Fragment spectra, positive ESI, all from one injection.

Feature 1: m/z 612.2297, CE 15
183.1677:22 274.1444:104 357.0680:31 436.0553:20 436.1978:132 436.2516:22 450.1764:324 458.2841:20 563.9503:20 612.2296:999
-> C28H38NO14+; most likely C28H37NO14 as [M+H]+. No structure assigned. A better scan would help confirm this. Confidence 0.90.
Peaks:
- m/z 612.2296 C28H38NO14+ precursor
- m/z 450.1764 C22H28NO9+
- m/z 436.1978 C22H30NO8+
- m/z 357.0680 C11H17O13+
- m/z 274.1444 C16H20NO3+

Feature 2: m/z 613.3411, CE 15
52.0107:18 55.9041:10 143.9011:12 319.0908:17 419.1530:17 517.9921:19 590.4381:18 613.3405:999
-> Tentative composition C26H54NaO14+. Another ion of the same compound would help confirm this.

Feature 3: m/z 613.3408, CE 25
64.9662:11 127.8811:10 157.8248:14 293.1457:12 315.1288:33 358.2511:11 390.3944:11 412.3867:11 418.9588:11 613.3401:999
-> Tentative composition C26H54NaO14+. Another ion of the same compound would help confirm this.

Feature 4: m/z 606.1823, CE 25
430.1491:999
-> Tentative composition C28H32NO14+. A better scan would help confirm this. Confidence 0.86.
Peaks:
- m/z 430.1491 C22H24NO8+

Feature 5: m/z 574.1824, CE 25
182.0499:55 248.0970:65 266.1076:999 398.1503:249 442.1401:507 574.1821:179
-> C22H32N5O11S+; most likely C22H31N5O11S as [M+H]+. No structure assigned. Likely class: Purine nucleosides. Confidence 0.90.
Peaks:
- m/z 574.1821 C22H32N5O11S+ precursor
- m/z 442.1401 C17H24N5O7S+
- m/z 398.1503 C16H24N5O5S+
- m/z 266.1076 C11H16N5OS+
- m/z 248.0970 C11H14N5S+
- m/z 182.0499 C6H8N5S+

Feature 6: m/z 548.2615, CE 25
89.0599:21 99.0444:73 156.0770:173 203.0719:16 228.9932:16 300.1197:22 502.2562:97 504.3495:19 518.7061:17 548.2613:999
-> Mass differences fit CH2O2 to 502.2562. Small ions: 156.0770 C6H10N3O2+, 99.0444 C5H7O2+, 89.0599 C4H9O2+.

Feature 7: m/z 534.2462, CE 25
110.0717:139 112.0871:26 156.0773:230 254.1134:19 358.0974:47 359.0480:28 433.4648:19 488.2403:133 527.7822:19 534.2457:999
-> Mass differences fit CH2O2 to 488.2403. Small ions: 156.0773 C6H10N3O2+, 112.0871 C5H10N3+, 110.0717 C5H8N3+. Candidate ion formulas, none certain: C26H36N3O9+ (score 0.15, explains 53%); C27H32N7O5+ (score 0.09, explains 55%).

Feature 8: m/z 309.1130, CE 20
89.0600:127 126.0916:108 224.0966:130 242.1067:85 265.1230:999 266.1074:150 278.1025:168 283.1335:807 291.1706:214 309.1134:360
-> Reads as calcium adduct ion (CaC13H21N2O4+). Confidence 0.54.

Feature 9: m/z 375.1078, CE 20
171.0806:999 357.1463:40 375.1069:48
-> Tentative composition C19H19O8+. Confidence 0.79.
Peaks:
- m/z 375.1069 C19H19O8+ precursor
- m/z 171.0806 C12H11O+

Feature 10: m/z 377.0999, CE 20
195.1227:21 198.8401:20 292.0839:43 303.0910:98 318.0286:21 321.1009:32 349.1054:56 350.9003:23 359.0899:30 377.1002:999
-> C20H18NaO6+; most likely C20H18O6 as [M+Na]+. No structure assigned.

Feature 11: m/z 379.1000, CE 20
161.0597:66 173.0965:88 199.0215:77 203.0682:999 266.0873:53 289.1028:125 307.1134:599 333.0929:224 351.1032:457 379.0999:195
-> Tentative composition C16H20NaO9+.

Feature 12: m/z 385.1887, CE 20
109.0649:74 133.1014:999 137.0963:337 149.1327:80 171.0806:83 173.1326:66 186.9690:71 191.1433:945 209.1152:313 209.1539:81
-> Small ions: 173.1326 C13H17+, 149.1327 C11H17+, 137.0963 C9H13O+, 133.1014 C10H13+, 109.0649 C7H9O+.

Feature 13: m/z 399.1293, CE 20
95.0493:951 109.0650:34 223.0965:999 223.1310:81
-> C18H23O10+; most likely C18H22O10 as [M+H]+. No structure assigned. Confidence 0.71.
Peaks:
- m/z 223.0965 C12H15O4+
- m/z 95.0493 C6H7O+

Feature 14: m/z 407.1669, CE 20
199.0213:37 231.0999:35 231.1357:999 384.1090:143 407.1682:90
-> C19H28NaO8+; most likely C19H28O8 as [M+Na]+. No structure assigned. A better scan would help confirm this. Confidence 0.87.
Peaks:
- m/z 407.1682 C19H28NaO8+ precursor
- m/z 231.1357 C13H20NaO2+

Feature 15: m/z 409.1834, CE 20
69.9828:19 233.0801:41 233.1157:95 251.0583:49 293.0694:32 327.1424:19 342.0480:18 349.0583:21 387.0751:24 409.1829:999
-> Tentative composition C16H34KO9+. Another ion of the same compound would help confirm this.

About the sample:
Study organism: Homo sapiens
Dataset: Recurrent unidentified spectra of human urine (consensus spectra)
